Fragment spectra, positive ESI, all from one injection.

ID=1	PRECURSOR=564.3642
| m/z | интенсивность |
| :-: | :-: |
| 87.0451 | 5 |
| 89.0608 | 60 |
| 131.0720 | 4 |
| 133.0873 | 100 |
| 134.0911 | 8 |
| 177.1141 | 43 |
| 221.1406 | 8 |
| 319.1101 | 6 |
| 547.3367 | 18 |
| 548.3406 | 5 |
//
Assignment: [M+NH4]+ of C24H50O13; best candidate, uncertain: dodecaethylene glycol, OCCOCCOCCOCCOCCOCCOCCOCCOCCOCCOCCOCCO. A better scan would help confirm this. RT = 199 s.
Peak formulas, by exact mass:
547.3367 = C24H51O13+ (loss of NH3)
221.1406 = C10H21O5+
177.1141 = C8H17O4+
133.0873 = C6H13O3+
131.0720 = C6H11O3+
89.0608 = C4H9O2+
87.0451 = C4H7O2+
Chance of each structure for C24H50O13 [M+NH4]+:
dodecaethylene glycol, OCCOCCOCCOCCOCCOCCOCCOCCOCCOCCOCCOCCO 62%
COC(COCCOCCOCCOCCOCCOCCOCCOCCOCCOCCO)OC 6%
OCCOCCOCCOCCOCCOCCCCOCCOCCOCCOCCOCCOO 3%
something else 29%

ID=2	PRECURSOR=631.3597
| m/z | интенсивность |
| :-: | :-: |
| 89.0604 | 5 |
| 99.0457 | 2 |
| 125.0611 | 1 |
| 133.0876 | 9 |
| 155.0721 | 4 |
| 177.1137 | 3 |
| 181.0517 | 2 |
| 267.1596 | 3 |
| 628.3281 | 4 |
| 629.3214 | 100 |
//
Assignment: Tentative composition C28H55O15+. A better scan would help confirm this. Some main peaks are unassigned, so the spectrum may be mixed. RT = 203 s

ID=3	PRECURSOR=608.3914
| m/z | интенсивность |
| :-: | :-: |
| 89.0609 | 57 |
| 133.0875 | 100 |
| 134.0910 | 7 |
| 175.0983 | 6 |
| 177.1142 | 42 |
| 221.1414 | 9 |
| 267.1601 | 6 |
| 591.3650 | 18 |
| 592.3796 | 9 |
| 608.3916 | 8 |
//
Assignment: [M+NH4]+ of C26H54O14; best candidate, uncertain: HO-PEG13-OH, OCCOCCOCCOCCOCCOCCOCCOCCOCCOCCOCCOCCOCCO. A better scan would help confirm this. RT = 204 s.
Peak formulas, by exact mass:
608.3916 = C26H58NO14+ precursor
591.3650 = C26H55O14+ (loss of NH3)
267.1601 = C15H23O4+
177.1142 = C8H17O4+
175.0983 = C8H15O4+
133.0875 = C6H13O3+
89.0609 = C4H9O2+
Chance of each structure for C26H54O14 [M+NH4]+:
HO-PEG13-OH, OCCOCCOCCOCCOCCOCCOCCOCCOCCOCCOCCOCCOCCO 53%
something else 47%

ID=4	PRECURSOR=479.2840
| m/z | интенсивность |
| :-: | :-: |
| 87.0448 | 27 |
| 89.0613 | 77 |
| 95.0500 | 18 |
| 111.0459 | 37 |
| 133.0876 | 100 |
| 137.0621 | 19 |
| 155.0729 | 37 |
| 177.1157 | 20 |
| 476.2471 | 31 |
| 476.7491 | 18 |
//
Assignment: Tentative composition C27H43O5S+. RT = 215 s.
Peak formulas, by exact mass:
137.0621 = C5H13O2S+
111.0459 = C6H7O2+
95.0500 = C6H7O+
87.0448 = C4H7O2+

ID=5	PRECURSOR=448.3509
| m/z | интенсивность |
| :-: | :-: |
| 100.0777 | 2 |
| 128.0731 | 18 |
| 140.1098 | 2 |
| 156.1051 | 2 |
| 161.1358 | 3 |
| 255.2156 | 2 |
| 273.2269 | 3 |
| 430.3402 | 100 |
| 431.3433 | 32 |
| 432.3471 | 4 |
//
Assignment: Tentative composition C26H46N3O3+. A better scan would help confirm this. RT = 248 s.
Peak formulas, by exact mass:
430.3402 = C26H44N3O2+ (loss of H2O)

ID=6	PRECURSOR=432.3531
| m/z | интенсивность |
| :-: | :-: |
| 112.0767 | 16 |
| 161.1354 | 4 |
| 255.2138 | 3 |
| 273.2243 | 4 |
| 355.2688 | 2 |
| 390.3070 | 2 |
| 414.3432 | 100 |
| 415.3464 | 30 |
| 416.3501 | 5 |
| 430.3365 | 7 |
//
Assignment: The ion is C27H46NO3+. RT = 267 s

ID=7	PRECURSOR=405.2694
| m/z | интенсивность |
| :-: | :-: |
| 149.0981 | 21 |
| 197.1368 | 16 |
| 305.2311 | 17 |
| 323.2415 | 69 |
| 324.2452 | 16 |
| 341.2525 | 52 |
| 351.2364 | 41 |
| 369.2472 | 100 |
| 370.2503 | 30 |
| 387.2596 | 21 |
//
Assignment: C24H37O5+; most likely C24H36O5 as [M+H]+. No structure assigned. Class: Steroids and steroid derivatives. RT = 268 s.
Peak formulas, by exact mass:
369.2472 = C24H33O3+ (loss of 2 H2O)
351.2364 = C24H31O2+ (loss of 3 H2O)
305.2311 = C16H33O5+ (loss of C8H4)
149.0981 = C10H13O+
Chance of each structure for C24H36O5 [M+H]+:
7beta-hydroxy-3,12-dioxo-5beta-cholan-24-oate, CC(CCC(=O)O)C1CCC2C3C(O)CC4CC(=O)CCC4(C)C3CC(=O)C12C 15%
3alpha-Hydroxy-11,12-dioxo-5beta-cholan-24-oic Acid, CC(CCC(=O)O)C1CCC2C3CCC4CC(O)CCC4(C)C3C(=O)C(=O)C12C 5%
something else 80%

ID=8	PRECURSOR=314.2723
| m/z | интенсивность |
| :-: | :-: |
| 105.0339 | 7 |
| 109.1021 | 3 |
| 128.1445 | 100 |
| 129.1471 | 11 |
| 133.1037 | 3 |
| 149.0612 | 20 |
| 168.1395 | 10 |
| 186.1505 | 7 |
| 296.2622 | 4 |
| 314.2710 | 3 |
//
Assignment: Tentative composition C18H36NO3+. RT = 285 s.
Peak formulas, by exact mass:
314.2710 = C18H36NO3+ precursor
186.1505 = C10H20NO2+ (loss of C8H16O)
168.1395 = C10H18NO+ (loss of C8H18O2)
128.1445 = C8H18N+ (loss of C10H18O3)
105.0339 = C7H5O+

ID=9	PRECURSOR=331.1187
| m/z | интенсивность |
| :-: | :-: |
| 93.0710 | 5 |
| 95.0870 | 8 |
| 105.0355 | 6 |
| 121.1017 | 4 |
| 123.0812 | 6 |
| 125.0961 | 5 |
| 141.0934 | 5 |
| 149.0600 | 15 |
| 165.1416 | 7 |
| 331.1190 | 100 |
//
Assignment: Tentative composition C18H19O6+. A better scan would help confirm this. RT = 285 s.
Peak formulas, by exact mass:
331.1190 = C18H19O6+ precursor
149.0600 = C9H9O2+ (loss of C9H10O4)
125.0961 = C8H13O+
123.0812 = C8H11O+
121.1017 = C9H13+
105.0355 = C7H5O+
95.0870 = C7H11+
93.0710 = C7H9+

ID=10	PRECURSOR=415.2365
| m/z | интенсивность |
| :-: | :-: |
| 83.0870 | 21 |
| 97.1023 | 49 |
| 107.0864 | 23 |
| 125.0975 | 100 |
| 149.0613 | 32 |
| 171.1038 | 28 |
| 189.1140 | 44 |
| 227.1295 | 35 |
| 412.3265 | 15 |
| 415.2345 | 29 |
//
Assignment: Tentative composition C21H35O8+. RT = 286 s.
Peak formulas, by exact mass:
415.2345 = C21H35O8+ precursor
227.1295 = C12H19O4+ (loss of C9H16O4)
189.1140 = C9H17O4+
171.1038 = C9H15O3+
149.0613 = C9H9O2+
125.0975 = C8H13O+
107.0864 = C8H11+
97.1023 = C7H13+
83.0870 = C6H11+

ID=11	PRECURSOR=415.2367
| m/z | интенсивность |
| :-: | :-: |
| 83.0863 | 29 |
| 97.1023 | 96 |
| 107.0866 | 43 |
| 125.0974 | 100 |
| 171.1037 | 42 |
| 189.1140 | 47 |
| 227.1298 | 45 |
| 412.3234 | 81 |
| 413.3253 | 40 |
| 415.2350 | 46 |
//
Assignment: Tentative composition C21H35O8+. RT = 288 s.
Peak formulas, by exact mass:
415.2350 = C21H35O8+ precursor
227.1298 = C12H19O4+ (loss of C9H16O4)
189.1140 = C9H17O4+
171.1037 = C9H15O3+
125.0974 = C8H13O+
107.0866 = C8H11+
97.1023 = C7H13+
83.0863 = C6H11+

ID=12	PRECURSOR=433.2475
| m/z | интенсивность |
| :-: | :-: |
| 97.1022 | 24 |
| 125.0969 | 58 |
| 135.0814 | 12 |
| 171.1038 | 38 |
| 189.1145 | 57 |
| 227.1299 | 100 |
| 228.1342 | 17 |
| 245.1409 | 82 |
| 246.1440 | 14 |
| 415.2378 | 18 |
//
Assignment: Tentative composition C21H37O9+. RT = 288 s.
Peak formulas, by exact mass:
415.2378 = C21H35O8+ (loss of H2O)
245.1409 = C12H21O5+ (loss of C9H16O4)
227.1299 = C12H19O4+
189.1145 = C9H17O4+
171.1038 = C9H15O3+
135.0814 = C9H11O+
125.0969 = C8H13O+
97.1022 = C7H13+

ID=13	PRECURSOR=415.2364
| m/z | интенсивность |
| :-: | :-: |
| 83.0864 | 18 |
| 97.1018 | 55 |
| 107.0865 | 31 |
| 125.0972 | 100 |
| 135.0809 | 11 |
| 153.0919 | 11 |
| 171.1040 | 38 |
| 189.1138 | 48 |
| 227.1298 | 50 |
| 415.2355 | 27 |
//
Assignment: Tentative composition C21H35O8+. RT = 289 s.
Peak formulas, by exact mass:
415.2355 = C21H35O8+ precursor
227.1298 = C12H19O4+ (loss of C9H16O4)
189.1138 = C9H17O4+
171.1040 = C9H15O3+
153.0919 = C9H13O2+
135.0809 = C9H11O+
125.0972 = C8H13O+
107.0865 = C8H11+
97.1018 = C7H13+
83.0864 = C6H11+

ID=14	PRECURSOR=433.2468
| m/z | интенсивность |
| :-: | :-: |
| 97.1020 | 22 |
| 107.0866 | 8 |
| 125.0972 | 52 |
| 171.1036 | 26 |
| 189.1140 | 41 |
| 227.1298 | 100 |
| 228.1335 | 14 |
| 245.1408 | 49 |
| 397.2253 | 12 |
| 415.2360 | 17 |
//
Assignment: Tentative composition C21H37O9+. RT = 290 s.
Peak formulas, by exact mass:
415.2360 = C21H35O8+ (loss of H2O)
397.2253 = C21H33O7+ (loss of 2 H2O)
245.1408 = C12H21O5+ (loss of C9H16O4)
227.1298 = C12H19O4+
189.1140 = C9H17O4+
171.1036 = C9H15O3+
125.0972 = C8H13O+
107.0866 = C8H11+
97.1020 = C7H13+

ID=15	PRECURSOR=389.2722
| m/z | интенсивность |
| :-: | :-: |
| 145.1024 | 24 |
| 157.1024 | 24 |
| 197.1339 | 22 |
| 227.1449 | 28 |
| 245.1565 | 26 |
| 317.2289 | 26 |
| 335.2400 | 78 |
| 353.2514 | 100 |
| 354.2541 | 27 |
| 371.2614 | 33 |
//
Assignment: Likely 7-Ketodeoxycholic acid, CC(CCC(=O)O)C1CCC2C3C(=O)CC4CC(O)CCC4(C)C3CC(O)C12C (C24H38O5, [M+H-H2O]+). RT = 290 s.
Peak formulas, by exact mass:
371.2614 = C24H35O3+ (loss of H2O)
353.2514 = C24H33O2+ (loss of 2 H2O)
335.2400 = C24H31O+ (loss of 3 H2O)
317.2289 = C24H29+ (loss of H8O4)
245.1565 = C16H21O2+ (loss of C8H16O2)
227.1449 = C16H19O+ (loss of C8H18O3)
197.1339 = C15H17+ (loss of C9H20O4)
157.1024 = C12H13+
145.1024 = C11H13+
Chance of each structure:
7-Ketodeoxycholic acid, CC(CCC(=O)O)C1CCC2C3C(=O)CC4CC(O)CCC4(C)C3CC(O)C12C as [M+H-H2O]+ 74%
9(11),(5beta)-Cholenic acid-3alpha-ol-12-one, CC(CCC(=O)O)C1CCC2C3CCC4CC(O)CCC4(C)C3=CC(=O)C12C as [M+H]+ 4%
something else 22%

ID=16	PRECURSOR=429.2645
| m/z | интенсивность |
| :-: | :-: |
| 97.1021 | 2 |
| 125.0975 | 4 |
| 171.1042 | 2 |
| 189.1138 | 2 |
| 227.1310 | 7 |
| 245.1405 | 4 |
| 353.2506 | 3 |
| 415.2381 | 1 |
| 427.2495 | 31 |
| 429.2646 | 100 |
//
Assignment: The ion is C24H38NaO5+. A better scan would help confirm this. RT = 292 s

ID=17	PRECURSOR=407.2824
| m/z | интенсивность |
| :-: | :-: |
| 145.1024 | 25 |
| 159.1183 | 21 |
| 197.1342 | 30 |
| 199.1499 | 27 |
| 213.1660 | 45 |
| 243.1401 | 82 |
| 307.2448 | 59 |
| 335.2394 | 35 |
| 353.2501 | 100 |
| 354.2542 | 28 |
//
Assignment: [M+H]+ of C24H38O5; best candidate, uncertain: 3-alpha-7-beta-12-keto, CC(CCC(=O)O)C1CCC2C3C(O)CC4CC(O)CCC4(C)C3CC(=O)C12C. A better scan would help confirm this. RT = 292 s.
Peak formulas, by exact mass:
353.2501 = C24H33O2+ (loss of 3 H2O)
335.2394 = C24H31O+ (loss of H8O4)
307.2448 = C23H31+ (loss of CH8O5)
213.1660 = C16H21+ (loss of C8H18O5)
199.1499 = C15H19+
197.1342 = C15H17+
159.1183 = C12H15+
145.1024 = C11H13+
Chance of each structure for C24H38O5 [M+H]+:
3-alpha-7-beta-12-keto, CC(CCC(=O)O)C1CCC2C3C(O)CC4CC(O)CCC4(C)C3CC(=O)C12C 59%
CC(CCC(=O)O)C1CC(=O)C2C3CCC4CC(O)CCC4(C)C3CC(O)C12C 4%
something else 37%

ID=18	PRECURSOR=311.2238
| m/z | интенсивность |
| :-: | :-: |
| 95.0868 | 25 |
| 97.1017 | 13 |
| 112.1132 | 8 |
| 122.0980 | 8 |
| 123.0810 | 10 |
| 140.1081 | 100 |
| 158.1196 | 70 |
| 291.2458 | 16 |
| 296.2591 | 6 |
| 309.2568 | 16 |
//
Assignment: Tentative composition C18H31O4+. A better scan would help confirm this. Some main peaks are unassigned, so the spectrum may be mixed. RT = 295 s

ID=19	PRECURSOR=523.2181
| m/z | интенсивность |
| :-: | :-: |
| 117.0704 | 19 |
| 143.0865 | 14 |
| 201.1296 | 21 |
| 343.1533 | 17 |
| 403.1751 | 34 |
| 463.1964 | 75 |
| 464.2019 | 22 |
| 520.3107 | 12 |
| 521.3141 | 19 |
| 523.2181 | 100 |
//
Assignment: C24H36NaO11+; most likely C24H36O11 as [M+Na]+. No structure assigned. A better scan would help confirm this. RT = 298 s.
Peak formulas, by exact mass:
523.2181 = C24H36NaO11+ precursor
343.1533 = C18H24NaO5+ (loss of C6H12O6)
201.1296 = C14H17O+
143.0865 = C11H11+
117.0704 = C9H9+

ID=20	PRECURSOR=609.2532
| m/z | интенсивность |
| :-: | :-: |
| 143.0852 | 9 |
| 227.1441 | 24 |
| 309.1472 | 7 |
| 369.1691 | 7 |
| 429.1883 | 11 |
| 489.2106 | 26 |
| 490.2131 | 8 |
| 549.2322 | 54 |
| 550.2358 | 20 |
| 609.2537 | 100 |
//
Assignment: C28H42NaO13+; most likely C28H42O13 as [M+Na]+. No structure assigned. A better scan would help confirm this. RT = 313 s.
Peak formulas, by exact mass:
609.2537 = C28H42NaO13+ precursor
549.2322 = C26H38NaO11+ (loss of C2H4O2)
429.1883 = C22H30NaO7+ (loss of C6H12O6)
369.1691 = C20H26NaO5+
227.1441 = C16H19O+

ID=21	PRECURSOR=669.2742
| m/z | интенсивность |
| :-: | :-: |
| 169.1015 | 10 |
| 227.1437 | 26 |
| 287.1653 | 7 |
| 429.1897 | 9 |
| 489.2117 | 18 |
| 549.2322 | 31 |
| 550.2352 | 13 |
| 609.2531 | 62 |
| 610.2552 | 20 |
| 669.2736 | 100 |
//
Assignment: C30H46NaO15+; most likely C30H46O15 as [M+Na]+. No structure assigned. A better scan would help confirm this. RT = 316 s.
Peak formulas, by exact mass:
669.2736 = C30H46NaO15+ precursor
609.2531 = C28H42NaO13+ (loss of C2H4O2)
489.2117 = C24H34NaO9+ (loss of C6H12O6)
429.1897 = C22H30NaO7+
169.1015 = C13H13+

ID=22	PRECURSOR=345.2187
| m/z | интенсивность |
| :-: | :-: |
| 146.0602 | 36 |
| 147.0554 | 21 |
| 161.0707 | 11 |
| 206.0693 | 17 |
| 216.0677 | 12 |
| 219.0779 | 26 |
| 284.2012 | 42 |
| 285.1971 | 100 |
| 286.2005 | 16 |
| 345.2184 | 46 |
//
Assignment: C20H29N2O3+; most likely C20H28N2O3 as [M+H]+. No structure assigned. RT = 317 s.
Peak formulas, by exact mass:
345.2184 = C20H29N2O3+ precursor
285.1971 = C18H25N2O+ (loss of C2H4O2)
284.2012 = C19H26NO+ (loss of CH3NO2)
219.0779 = C11H11N2O3+ (loss of C9H18)
216.0677 = C12H10NO3+ (loss of C8H19N)
161.0707 = C9H9N2O+ (loss of C11H20O2)
147.0554 = C8H7N2O+ (loss of C12H22O2)
146.0602 = C9H8NO+ (loss of C11H21NO2)

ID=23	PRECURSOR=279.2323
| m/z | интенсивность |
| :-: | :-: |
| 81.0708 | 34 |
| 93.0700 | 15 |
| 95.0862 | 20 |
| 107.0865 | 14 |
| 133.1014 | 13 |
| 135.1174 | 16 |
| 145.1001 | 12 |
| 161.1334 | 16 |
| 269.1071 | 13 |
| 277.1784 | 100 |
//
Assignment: Tentative composition C18H31O2+. RT = 318 s.
Peak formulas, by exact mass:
161.1334 = C12H17+ (loss of C6H14O2)
145.1001 = C11H13+ (loss of C7H18O2)
135.1174 = C10H15+ (loss of C8H16O2)
133.1014 = C10H13+ (loss of C8H18O2)
107.0865 = C8H11+ (loss of C10H20O2)
95.0862 = C7H11+ (loss of C11H20O2)
93.0700 = C7H9+ (loss of C11H22O2)
81.0708 = C6H9+ (loss of C12H22O2)

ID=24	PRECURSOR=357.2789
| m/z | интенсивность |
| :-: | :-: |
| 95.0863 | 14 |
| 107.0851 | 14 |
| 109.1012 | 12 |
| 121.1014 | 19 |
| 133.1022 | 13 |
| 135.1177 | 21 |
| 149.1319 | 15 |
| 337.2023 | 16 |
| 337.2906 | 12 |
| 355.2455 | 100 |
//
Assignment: Tentative composition C24H37O2+. RT = 321 s.
Peak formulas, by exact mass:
149.1319 = C11H17+
135.1177 = C10H15+
133.1022 = C10H13+
121.1014 = C9H13+
109.1012 = C8H13+
107.0851 = C8H11+
95.0863 = C7H11+

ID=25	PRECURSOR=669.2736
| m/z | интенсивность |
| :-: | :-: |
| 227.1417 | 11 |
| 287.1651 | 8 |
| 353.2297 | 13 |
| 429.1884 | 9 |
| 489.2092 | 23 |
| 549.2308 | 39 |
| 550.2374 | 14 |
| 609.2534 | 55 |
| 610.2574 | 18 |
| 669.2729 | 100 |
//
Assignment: C30H46NaO15+; most likely C30H46O15 as [M+Na]+. No structure assigned. A better scan would help confirm this. RT = 322 s.
Peak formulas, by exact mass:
669.2729 = C30H46NaO15+ precursor
609.2534 = C28H42NaO13+ (loss of C2H4O2)
489.2092 = C24H34NaO9+ (loss of C6H12O6)
429.1884 = C22H30NaO7+

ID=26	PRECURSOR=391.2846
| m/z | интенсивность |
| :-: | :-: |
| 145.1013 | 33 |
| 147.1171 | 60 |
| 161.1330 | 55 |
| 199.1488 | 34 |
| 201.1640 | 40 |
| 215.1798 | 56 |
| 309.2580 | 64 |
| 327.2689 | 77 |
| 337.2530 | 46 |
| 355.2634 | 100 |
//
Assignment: C24H39O4+; most likely C24H38O4 as [M+H]+. No structure assigned. Class: Steroids and steroid derivatives. RT = 323 s.
Peak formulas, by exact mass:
355.2634 = C24H35O2+ (loss of 2 H2O)
337.2530 = C24H33O+ (loss of 3 H2O)
327.2689 = C23H35O+ (loss of CH2O2 + H2O)
309.2580 = C23H33+ (loss of CH6O4)
215.1798 = C16H23+ (loss of C8H16O4)
201.1640 = C15H21+ (loss of C9H18O4)
199.1488 = C15H19+ (loss of C9H20O4)
161.1330 = C12H17+
147.1171 = C11H15+
145.1013 = C11H13+
Chance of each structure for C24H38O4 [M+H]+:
3alpha,12beta-Dihydroxy-5beta-chol-9(11)-en-24-oic Acid, CC(CCC(=O)O)C1CCC2C3CCC4CC(O)CCC4(C)C3=CC(O)C12C 30%
7beta-Hydroxy-12-oxo-5beta-cholan-24-oic Acid, CC(CCC(=O)O)C1CCC2C3C(O)CC4CCCCC4(C)C3CC(=O)C12C 8%
3a,7k-chenodeoxy-cholic-acid, CC(CCC(=O)O)C1CCC2C3C(=O)CC4CC(O)CCC4(C)C3CCC12C 5%
CC(CC(O)C(=O)O)C1CCC2C3CCC4CCCCC4(C)C3CC(=O)C12C 4%
something else 53%

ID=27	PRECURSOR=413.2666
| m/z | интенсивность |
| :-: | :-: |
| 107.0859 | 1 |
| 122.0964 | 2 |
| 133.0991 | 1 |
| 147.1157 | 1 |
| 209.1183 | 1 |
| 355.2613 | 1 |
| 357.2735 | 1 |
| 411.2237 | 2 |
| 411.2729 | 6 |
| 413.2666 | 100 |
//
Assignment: Tentative composition C24H38NaO4+. Class: Steroids and steroid derivatives. RT = 324 s.
Peak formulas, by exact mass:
413.2666 = C24H38NaO4+ precursor
357.2735 = C22H38NaO2+ (loss of C2O2)
209.1183 = C12H17O3+
107.0859 = C8H11+
Chance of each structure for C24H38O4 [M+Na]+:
Apocholic acid, CC(CCC(=O)O)C1CCC2=C3CCC4CC(O)CCC4(C)C3CC(O)C21C 7%
3alpha,12beta-Dihydroxy-5beta-chol-6-en-24-oic Acid, CC(CCC(=O)O)C1CCC2C3C=CC4CC(O)CCC4(C)C3CC(O)C12C 5%
something else 88%

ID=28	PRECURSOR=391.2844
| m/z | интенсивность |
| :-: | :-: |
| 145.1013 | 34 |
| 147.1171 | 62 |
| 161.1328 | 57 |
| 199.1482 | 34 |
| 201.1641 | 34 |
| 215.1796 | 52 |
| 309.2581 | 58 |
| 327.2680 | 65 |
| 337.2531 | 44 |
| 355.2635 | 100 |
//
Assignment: C24H39O4+; most likely C24H38O4 as [M+H]+. No structure assigned. Class: Steroids and steroid derivatives. RT = 325 s.
Peak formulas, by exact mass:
355.2635 = C24H35O2+ (loss of 2 H2O)
337.2531 = C24H33O+ (loss of 3 H2O)
327.2680 = C23H35O+ (loss of CH2O2 + H2O)
309.2581 = C23H33+ (loss of CH6O4)
215.1796 = C16H23+ (loss of C8H16O4)
201.1641 = C15H21+ (loss of C9H18O4)
199.1482 = C15H19+ (loss of C9H20O4)
161.1328 = C12H17+
147.1171 = C11H15+
145.1013 = C11H13+
Chance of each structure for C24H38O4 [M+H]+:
3alpha,12beta-Dihydroxy-5beta-chol-9(11)-en-24-oic Acid, CC(CCC(=O)O)C1CCC2C3CCC4CC(O)CCC4(C)C3=CC(O)C12C 30%
7beta-Hydroxy-12-oxo-5beta-cholan-24-oic Acid, CC(CCC(=O)O)C1CCC2C3C(O)CC4CCCCC4(C)C3CC(=O)C12C 8%
3a,7k-chenodeoxy-cholic-acid, CC(CCC(=O)O)C1CCC2C3C(=O)CC4CC(O)CCC4(C)C3CCC12C 5%
CC(CC(O)C(=O)O)C1CCC2C3CCC4CCCCC4(C)C3CC(=O)C12C 4%
something else 53%

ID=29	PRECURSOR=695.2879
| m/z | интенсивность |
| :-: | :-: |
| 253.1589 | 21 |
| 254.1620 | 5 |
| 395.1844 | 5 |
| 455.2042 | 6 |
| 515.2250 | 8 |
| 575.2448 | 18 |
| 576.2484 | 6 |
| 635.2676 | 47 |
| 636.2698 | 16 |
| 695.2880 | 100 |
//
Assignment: Tentative composition C32H48NaO15+. RT = 326 s.
Peak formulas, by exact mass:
695.2880 = C32H48NaO15+ precursor
635.2676 = C30H44NaO13+ (loss of C2H4O2)
515.2250 = C26H36NaO9+ (loss of C6H12O6)
455.2042 = C24H32NaO7+
395.1844 = C22H28NaO5+

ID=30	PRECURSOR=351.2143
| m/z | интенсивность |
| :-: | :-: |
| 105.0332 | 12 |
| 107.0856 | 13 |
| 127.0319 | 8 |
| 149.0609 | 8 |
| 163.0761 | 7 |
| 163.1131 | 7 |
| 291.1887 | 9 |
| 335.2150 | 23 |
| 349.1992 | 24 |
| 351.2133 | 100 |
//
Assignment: Tentative composition C20H31O5+. A better scan would help confirm this. RT = 329 s

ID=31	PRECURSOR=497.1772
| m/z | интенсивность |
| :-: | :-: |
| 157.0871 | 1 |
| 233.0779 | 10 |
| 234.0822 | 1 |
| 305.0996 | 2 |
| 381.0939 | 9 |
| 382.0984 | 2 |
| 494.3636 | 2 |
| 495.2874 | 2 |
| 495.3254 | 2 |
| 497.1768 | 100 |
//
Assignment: C25H30NaO9+; most likely C25H30O9 as [M+Na]+. No structure assigned. A better scan would help confirm this. RT = 334 s.
Peak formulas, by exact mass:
497.1768 = C25H30NaO9+ precursor
381.0939 = C19H18NaO7+ (loss of C6H12O2)
233.0779 = C11H14NaO4+
157.0871 = C8H13O3+

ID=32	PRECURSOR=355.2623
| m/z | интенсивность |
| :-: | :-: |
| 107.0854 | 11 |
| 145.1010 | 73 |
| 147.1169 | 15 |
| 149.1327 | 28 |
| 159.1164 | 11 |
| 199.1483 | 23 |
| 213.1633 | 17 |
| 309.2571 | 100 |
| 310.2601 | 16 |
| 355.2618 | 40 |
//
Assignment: Likely 12-Ketolithocholic acid, CC(CCC(=O)O)C1CCC2C3CCC4CC(O)CCC4(C)C3CC(=O)C12C (C24H38O4, [M+H-2H2O]+). RT = 335 s.
Peak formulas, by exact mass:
355.2618 = C24H35O2+ precursor
309.2571 = C23H33+ (loss of CH2O2)
213.1633 = C16H21+ (loss of C8H14O2)
199.1483 = C15H19+ (loss of C9H16O2)
159.1164 = C12H15+ (loss of C12H20O2)
149.1327 = C11H17+
147.1169 = C11H15+
145.1010 = C11H13+
107.0854 = C8H11+
Chance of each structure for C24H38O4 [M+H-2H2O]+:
12-Ketolithocholic acid, CC(CCC(=O)O)C1CCC2C3CCC4CC(O)CCC4(C)C3CC(=O)C12C 71%
something else 29%

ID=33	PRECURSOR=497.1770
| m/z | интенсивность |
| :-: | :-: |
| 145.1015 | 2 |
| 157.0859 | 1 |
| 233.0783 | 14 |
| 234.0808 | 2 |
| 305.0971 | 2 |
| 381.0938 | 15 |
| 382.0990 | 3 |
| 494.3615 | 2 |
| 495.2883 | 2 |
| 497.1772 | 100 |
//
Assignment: C25H30NaO9+; most likely C25H30O9 as [M+Na]+. No structure assigned. Class: Benzene and substituted derivatives. RT = 335 s.
Peak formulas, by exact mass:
497.1772 = C25H30NaO9+ precursor
381.0938 = C19H18NaO7+ (loss of C6H12O2)
305.0971 = C14H18NaO6+ (loss of C11H12O3)
233.0783 = C11H14NaO4+
157.0859 = C8H13O3+
145.1015 = C11H13+

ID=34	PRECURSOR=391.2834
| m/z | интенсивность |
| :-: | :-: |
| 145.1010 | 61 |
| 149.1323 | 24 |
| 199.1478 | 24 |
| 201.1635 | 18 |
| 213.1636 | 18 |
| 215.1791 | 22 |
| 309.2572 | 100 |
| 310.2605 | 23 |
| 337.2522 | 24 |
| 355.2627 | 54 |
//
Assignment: C24H39O4+; most likely C24H38O4 as [M+H]+. No structure assigned. A better scan would help confirm this. RT = 336 s.
Peak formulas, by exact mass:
355.2627 = C24H35O2+ (loss of 2 H2O)
337.2522 = C24H33O+ (loss of 3 H2O)
309.2572 = C23H33+ (loss of CH6O4)
215.1791 = C16H23+ (loss of C8H16O4)
213.1636 = C16H21+ (loss of C8H18O4)
201.1635 = C15H21+ (loss of C9H18O4)
199.1478 = C15H19+ (loss of C9H20O4)
149.1323 = C11H17+
145.1010 = C11H13+
Chance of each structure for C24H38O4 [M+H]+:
Apocholic acid, CC(CCC(=O)O)C1CCC2=C3CCC4CC(O)CCC4(C)C3CC(O)C21C 30%
CC(CCC(=O)O)C1CCC2C3CCC4CCCCC4(C)C3C(=O)C(O)C12C 7%
3beta-Hydroxy-11-oxo-5beta-cholan-24-oic Acid, CC(CCC(=O)O)C1CCC2C3CCC4CC(O)CCC4(C)C3C(=O)CC12C 5%
3a,7k-chenodeoxy-cholic-acid, CC(CCC(=O)O)C1CCC2C3C(=O)CC4CC(O)CCC4(C)C3CCC12C 4%
something else 54%

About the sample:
Sample origin: Homo sapiens
Mass spectrometer: impact
Material: Stool
Method: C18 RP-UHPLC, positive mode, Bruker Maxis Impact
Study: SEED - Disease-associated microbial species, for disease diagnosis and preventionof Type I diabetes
Keywords: SEED Grants, GNPS, Metabolomics, Type 1 Diabetes
